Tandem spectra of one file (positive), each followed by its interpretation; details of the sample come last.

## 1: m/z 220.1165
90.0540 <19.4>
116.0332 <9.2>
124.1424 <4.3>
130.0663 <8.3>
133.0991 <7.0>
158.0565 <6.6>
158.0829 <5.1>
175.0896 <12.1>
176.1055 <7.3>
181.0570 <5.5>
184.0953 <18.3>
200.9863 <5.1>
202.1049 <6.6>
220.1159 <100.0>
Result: Ion C9H18NO5+, likely [M+H]+ of C9H17NO5; structure open. Eluted at 1.4 min.

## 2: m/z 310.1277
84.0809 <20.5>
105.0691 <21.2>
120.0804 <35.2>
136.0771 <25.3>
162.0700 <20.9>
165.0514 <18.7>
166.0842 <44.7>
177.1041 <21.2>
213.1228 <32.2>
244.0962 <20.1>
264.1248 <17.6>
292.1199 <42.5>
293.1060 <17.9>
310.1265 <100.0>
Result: Tentative composition C15H20NO6+. This scan alone may not settle the call. Eluted at 1.4 min.

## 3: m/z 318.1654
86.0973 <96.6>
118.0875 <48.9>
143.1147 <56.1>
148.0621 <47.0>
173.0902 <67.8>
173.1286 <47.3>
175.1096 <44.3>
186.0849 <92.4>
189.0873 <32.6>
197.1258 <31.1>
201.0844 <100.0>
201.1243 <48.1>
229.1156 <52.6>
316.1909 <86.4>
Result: Ion C13H24N3O6+, likely [M+H]+ of C13H23N3O6; structure open. This scan alone may not settle the call. Eluted at 1.5 min.
Fragment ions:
- 86.0973 C5H12N+
- 173.0902 C7H13N2O3+ (loss of C6H11NO3)
- 173.1286 C8H17N2O2+ (loss of C5H7NO4)
- 186.0849 C7H12N3O3+ (loss of C6H12O3)
- 189.0873 C7H13N2O4+ (loss of C6H11NO2)
- 197.1258 C10H17N2O2+ (loss of C3H7NO4)
- 201.0844 C8H13N2O4+ (loss of C5H11NO2)
- 229.1156 C10H17N2O4+ (loss of C3H7NO2)

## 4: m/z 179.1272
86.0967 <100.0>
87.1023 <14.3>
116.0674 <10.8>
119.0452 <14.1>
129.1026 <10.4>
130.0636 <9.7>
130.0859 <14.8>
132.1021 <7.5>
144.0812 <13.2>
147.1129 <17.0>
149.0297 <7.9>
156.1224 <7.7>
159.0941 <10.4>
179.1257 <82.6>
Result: Fragments with one fitting formula: 132.1021 C6H14NO2+, 86.0967 C5H12N+. Possible markers: 86.0967 (leucine or isoleucine immonium). Eluted at 1.6 min.

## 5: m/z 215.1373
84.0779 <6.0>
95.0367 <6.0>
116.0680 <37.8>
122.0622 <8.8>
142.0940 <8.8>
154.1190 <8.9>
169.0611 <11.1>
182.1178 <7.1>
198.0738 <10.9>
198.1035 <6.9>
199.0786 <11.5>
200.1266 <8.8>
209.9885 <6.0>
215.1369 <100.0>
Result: The ion is C10H19N2O3+. This scan alone may not settle the call. Eluted at 1.5 min.

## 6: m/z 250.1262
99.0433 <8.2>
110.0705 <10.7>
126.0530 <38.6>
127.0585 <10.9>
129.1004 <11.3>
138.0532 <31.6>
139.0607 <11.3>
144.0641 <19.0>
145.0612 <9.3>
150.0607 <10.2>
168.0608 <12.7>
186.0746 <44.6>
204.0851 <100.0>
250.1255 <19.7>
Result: Tentatively CCOC1OC(CO)C(O)C(O)C1NC(C)=O (C10H19NO6, [M+H]+). Likely class: Organooxygen compounds. Eluted at 1.5 min.
Fragment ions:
- 99.0433 C5H7O2+ (loss of C5H13NO4)
- 126.0530 C6H8NO2+ (loss of C4H12O4)
- 138.0532 C7H8NO2+ (loss of C3H12O4)
- 139.0607 C4H11O5+ (loss of C6H9NO)
- 144.0641 C6H10NO3+ (loss of C4H10O3)
- 186.0746 C8H12NO4+ (loss of C2H8O2)
- 204.0851 C8H14NO5+ (loss of C2H6O)
- 250.1255 precursor
Ranked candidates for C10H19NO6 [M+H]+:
- CCOC1OC(CO)C(O)C(O)C1NC(C)=O 0.56
- other 0.44

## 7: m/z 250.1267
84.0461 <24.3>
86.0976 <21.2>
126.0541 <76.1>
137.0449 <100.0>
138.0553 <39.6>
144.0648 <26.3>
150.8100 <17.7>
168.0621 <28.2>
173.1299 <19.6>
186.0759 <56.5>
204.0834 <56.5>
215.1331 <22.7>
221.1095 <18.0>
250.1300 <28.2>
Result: Tentative composition C10H20NO6+. Eluted at 1.5 min.
Fragment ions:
- 126.0541 C6H8NO2+ (loss of C4H12O4)
- 137.0449 C4H9O5+ (loss of C6H11NO)
- 138.0553 C7H8NO2+ (loss of C3H12O4)
- 144.0648 C6H10NO3+ (loss of C4H10O3)
- 186.0759 C8H12NO4+ (loss of C2H8O2)
- 250.1300 precursor
Ranked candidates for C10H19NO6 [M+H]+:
- CCOC1OC(CO)C(O)C(O)C1NC(C)=O 0.21
- COC1OC(CO)C(O)C(OC)C1NC(C)=O 0.13
- other 0.66

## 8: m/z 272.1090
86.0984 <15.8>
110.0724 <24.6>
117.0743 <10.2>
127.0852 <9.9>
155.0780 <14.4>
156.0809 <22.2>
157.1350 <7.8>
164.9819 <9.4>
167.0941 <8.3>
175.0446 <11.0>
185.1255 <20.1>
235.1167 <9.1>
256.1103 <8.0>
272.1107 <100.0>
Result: The ion is C10H19NNaO6+. Another ion of the same compound would help confirm this. Eluted at 1.4 min.

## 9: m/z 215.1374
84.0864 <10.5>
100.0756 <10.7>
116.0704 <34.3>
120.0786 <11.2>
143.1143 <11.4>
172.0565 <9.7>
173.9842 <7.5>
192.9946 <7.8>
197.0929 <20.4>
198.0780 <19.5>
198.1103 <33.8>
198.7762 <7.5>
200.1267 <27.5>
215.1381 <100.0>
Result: Tentative composition C10H19N2O3+. Eluted at 1.5 min.

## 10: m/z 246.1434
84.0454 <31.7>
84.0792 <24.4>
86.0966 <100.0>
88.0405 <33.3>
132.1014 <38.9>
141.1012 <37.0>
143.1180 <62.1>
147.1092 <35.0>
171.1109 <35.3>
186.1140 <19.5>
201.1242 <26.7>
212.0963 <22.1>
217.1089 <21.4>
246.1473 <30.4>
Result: Ion C10H20N3O4+, likely [M+H]+ of C10H19N3O4; structure open. Eluted at 1.5 min.

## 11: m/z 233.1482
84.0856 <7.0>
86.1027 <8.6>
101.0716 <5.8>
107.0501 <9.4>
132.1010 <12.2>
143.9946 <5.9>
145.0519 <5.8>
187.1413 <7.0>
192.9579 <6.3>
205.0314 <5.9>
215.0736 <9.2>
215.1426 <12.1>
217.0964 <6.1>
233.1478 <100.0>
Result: Tentative composition C10H21N2O4+. Eluted at 1.4 min.

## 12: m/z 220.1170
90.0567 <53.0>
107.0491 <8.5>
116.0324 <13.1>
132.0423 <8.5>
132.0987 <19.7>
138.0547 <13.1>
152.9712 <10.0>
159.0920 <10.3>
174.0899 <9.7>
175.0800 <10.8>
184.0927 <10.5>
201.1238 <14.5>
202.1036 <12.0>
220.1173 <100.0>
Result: The ion is C9H18NO5+. Eluted at 1.4 min.

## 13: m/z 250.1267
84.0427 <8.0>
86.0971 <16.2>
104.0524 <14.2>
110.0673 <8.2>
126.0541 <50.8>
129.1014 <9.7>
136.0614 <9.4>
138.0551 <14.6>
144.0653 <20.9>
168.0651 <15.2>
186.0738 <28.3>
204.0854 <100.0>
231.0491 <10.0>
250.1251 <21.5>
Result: Tentatively CCOC1OC(CO)C(O)C(O)C1NC(C)=O (C10H19NO6, [M+H]+). Eluted at 1.5 min.
Fragment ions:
- 84.0427 C4H6NO+ (loss of C6H14O5)
- 86.0971 C5H12N+ (loss of C5H8O6)
- 126.0541 C6H8NO2+ (loss of C4H12O4)
- 138.0551 C7H8NO2+ (loss of C3H12O4)
- 144.0653 C6H10NO3+ (loss of C4H10O3)
- 168.0651 C8H10NO3+ (loss of C2H10O3)
- 186.0738 C8H12NO4+ (loss of C2H8O2)
- 204.0854 C8H14NO5+ (loss of C2H6O)
- 250.1251 precursor
Ranked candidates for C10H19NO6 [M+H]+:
- CCOC1OC(CO)C(O)C(O)C1NC(C)=O 0.57
- other 0.43

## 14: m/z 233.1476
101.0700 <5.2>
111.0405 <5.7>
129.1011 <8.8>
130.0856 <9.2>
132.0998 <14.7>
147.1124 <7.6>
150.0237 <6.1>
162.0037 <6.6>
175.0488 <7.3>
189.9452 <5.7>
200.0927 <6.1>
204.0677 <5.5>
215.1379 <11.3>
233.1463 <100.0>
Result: Tentative composition C10H21N2O4+. Eluted at 1.4 min.

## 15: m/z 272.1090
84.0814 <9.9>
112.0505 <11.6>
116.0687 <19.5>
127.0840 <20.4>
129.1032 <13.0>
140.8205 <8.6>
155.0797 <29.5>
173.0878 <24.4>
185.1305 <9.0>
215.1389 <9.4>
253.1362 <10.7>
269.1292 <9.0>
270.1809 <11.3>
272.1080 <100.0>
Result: The ion is C10H19NNaO6+. Another ion of the same compound would help confirm this. Eluted at 1.5 min.

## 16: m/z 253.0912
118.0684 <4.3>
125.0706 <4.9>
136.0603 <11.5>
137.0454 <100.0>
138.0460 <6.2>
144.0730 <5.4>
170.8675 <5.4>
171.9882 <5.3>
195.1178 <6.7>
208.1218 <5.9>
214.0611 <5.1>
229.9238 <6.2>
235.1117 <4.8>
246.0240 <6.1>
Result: Ion C10H13N4O4+, likely [M+H]+ of C10H12N4O4; structure open. This scan alone may not settle the call. Eluted at 1.4 min.
Fragment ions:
- 125.0706 C6H9N2O+ (loss of C4H4N2O3)
- 136.0603 C4H10NO4+ (loss of C6H3N3)
- 137.0454 C5H5N4O+ (loss of C5H8O3)
Ranked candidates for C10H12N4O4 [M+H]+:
- Deoxyinosine, O=c1[nH]cnc2c1ncn2C1CC(O)C(CO)O1 0.14
- other 0.86

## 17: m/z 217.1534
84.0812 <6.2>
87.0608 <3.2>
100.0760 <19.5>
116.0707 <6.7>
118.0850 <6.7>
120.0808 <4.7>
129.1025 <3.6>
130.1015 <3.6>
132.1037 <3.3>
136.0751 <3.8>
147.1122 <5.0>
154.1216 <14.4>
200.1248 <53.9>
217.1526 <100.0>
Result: Ion C10H21N2O3+, likely [M+H]+ of C10H20N2O3; structure open. Eluted at 1.6 min.

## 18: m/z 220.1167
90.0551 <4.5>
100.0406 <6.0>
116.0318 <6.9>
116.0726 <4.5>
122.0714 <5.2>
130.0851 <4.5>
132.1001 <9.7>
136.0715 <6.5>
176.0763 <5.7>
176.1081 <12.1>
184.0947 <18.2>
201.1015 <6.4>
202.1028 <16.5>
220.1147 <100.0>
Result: The ion is C9H18NO5+. Eluted at 1.4 min.

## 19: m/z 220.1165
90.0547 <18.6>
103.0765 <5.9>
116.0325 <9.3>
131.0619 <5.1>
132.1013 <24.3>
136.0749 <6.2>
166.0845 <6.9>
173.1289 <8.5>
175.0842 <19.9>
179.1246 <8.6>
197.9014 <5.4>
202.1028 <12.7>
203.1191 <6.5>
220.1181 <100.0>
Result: Ion C9H18NO5+, likely [M+H]+ of C9H17NO5; structure open. Eluted at 1.4 min.

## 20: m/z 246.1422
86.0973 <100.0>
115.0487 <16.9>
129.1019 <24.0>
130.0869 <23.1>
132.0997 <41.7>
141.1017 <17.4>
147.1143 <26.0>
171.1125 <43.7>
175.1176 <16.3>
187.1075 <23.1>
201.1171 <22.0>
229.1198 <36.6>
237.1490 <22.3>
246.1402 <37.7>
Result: The ion is C10H20N3O4+. This scan alone may not settle the call. Eluted at 1.5 min.

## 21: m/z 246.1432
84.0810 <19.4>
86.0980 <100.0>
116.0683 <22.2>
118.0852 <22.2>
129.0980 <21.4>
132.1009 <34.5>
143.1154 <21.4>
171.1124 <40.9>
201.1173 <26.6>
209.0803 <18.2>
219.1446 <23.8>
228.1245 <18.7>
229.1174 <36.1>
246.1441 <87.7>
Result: Ion C10H20N3O4+, likely [M+H]+ of C10H19N3O4; structure open. Eluted at 1.5 min.

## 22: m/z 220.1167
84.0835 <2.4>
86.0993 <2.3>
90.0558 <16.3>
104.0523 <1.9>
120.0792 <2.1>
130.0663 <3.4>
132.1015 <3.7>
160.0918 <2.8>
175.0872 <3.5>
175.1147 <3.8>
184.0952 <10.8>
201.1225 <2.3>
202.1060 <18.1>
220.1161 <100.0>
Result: Tentatively pantothenic acid, CC(C)(CO)C(O)C(=O)NCCC(=O)O (C9H17NO5, [M+H]+). Eluted at 1.6 min.
Fragment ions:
- 90.0558 C3H8NO2+ (loss of C6H10O3)
- 120.0792 C8H10N+ (loss of CH8O5)
- 132.1015 C6H14NO2+ (loss of C3H4O3)
- 184.0952 C9H14NO3+ (loss of 2 H2O)
- 202.1060 C9H16NO4+ (loss of H2O)
- 220.1161 precursor
Ranked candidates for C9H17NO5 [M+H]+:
- pantothenic acid, CC(C)(CO)C(O)C(=O)NCCC(=O)O 0.58
- Hyacinthacine c4, CC1C(O)C(O)C2C(O)C(O)C(CO)N12 0.04
- other 0.38

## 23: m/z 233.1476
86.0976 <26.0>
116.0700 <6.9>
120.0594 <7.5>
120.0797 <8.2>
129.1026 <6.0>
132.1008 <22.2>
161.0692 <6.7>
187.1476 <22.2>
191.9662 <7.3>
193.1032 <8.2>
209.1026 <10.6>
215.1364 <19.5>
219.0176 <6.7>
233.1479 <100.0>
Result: Tentative composition C10H21N2O4+. Eluted at 1.5 min.

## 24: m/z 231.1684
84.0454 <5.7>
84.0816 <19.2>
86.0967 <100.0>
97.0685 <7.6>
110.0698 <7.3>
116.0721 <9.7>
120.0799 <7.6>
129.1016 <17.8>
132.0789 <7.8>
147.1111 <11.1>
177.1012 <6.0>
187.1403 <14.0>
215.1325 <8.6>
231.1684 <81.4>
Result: Ion C11H23N2O3+, likely [M+H]+ of C11H22N2O3; structure open. Eluted at 1.6 min.
Fragment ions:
- 84.0816 C5H10N+ (loss of C6H13NO3)
- 86.0967 C5H12N+ (loss of C6H11NO3)
- 120.0799 C8H10N+ (loss of C3H13NO3)
- 129.1016 C6H13N2O+ (loss of C5H10O2)
- 132.0789 C9H10N+ (loss of C2H13NO3)
- 147.1111 C6H15N2O2+ (loss of C5H8O)
- 231.1684 precursor

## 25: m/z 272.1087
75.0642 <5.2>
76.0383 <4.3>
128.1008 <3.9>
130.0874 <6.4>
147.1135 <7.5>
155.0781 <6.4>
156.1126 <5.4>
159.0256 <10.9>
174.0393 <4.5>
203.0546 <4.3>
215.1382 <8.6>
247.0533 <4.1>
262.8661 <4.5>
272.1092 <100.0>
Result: The ion is C10H19NNaO6+. Another ion of the same compound would help confirm this. Eluted at 1.4 min.

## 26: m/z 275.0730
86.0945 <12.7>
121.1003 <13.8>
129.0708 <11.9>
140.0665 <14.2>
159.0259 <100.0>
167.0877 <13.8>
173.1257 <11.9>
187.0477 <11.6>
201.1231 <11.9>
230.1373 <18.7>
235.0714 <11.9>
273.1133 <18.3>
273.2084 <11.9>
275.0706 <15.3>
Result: The ion is C10H12N4NaO4+. Another ion of the same compound would help confirm this. Eluted at 1.4 min.

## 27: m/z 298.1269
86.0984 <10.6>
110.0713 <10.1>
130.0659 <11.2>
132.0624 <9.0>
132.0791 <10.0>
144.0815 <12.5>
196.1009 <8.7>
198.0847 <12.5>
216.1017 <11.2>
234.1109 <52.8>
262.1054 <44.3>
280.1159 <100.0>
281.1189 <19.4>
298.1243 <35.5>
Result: Ion C14H20NO6+, likely [M+H]+ of C14H19NO6; structure open. Eluted at 1.5 min.
Fragment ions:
- 132.0791 C9H10N+ (loss of C5H10O6)
- 216.1017 C13H14NO2+ (loss of CH6O4)
- 234.1109 C13H16NO3+ (loss of CH2O2 + H2O)
- 262.1054 C14H16NO4+ (loss of 2 H2O)
- 280.1159 C14H18NO5+ (loss of H2O)
- 298.1243 precursor

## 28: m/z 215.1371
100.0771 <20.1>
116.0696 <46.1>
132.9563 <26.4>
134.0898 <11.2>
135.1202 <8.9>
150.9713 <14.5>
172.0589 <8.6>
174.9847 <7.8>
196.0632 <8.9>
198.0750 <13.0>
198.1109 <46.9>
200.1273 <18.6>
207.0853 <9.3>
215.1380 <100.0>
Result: Tentative composition C10H19N2O3+. This scan alone may not settle the call. Eluted at 1.4 min.

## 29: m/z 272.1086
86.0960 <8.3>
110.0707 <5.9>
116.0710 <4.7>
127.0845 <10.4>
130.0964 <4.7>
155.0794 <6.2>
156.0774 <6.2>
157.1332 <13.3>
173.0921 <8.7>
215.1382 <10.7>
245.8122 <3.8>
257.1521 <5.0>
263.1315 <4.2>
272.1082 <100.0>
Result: The ion is C10H19NNaO6+. Another ion of the same compound would help confirm this. Eluted at 1.5 min.

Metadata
Source: Mus musculus
MS platform: maXis
Preparation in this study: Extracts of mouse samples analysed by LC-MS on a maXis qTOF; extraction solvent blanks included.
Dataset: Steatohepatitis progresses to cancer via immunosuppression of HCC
